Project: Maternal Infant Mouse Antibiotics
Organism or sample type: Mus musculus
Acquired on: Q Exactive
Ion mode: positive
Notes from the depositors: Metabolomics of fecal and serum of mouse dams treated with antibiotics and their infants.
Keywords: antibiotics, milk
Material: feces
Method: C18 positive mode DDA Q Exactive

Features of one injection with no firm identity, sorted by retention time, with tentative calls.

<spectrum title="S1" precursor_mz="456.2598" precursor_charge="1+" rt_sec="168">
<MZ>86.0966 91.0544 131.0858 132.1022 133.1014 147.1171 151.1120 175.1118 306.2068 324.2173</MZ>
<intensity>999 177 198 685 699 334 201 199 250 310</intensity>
<annotation>"C5H12N+" "C7H7+" "C10H11+" "C6H14NO2+" "C10H13+" "C11H15+" "C10H15O+" "C12H15O+" "C18H28NO3+ (C5H10O5 lost)" "C18H30NO4+ (C5H8O4 lost)"</annotation>
</spectrum>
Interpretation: Ion C23H38NO8+, likely [M+H]+ of C23H37NO8; structure open. Class: Carboxylic acids and derivatives. Estimated probability 0.79.
Possible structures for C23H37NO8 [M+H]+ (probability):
CCC=CCC1C(=O)CCC1CC(=O)NC(C(=O)OC1OCC(O)C(O)C1O)C(C)CC (in silico), p=0.15
other, p=0.85

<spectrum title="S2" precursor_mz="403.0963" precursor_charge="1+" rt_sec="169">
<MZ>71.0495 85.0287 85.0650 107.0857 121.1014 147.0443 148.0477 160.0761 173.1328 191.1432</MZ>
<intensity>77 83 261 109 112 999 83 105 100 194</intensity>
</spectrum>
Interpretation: Tentative formulas, best first: C19H19N2O6S+, score 0.80. Top candidate: [M+H]+ of C19H18N2O6S. Under C19H19N2O6S+: fragments: 160.0761 C10H10NO+, 147.0443 C9H7O2+, 121.1014 C9H13+, 107.0857 C8H11+, 85.0650 C5H9O+, 85.0287 C4H5O2+, 71.0495 C4H7O+.

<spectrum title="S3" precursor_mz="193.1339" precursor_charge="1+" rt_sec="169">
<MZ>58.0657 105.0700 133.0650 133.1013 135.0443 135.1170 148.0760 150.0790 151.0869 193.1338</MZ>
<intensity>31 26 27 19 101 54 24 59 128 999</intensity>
<annotation>"C3H8N+ (C8H9NO lost)" "C8H9+ (C3H8N2O lost)" "C9H9O+ (C2H8N2 lost)" "C10H13+ (CH4N2O lost)" "" "C10H15+ (CH2N2O lost)" "C9H10NO+ (C2H7N lost)" "C8H10N2O+•" "C8H11N2O+ (C3H6 lost)" "C11H17N2O+ precursor"</annotation>
</spectrum>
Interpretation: Ion C11H17N2O+, likely [M+H]+ of C11H16N2O; structure open. Estimated probability 0.76.
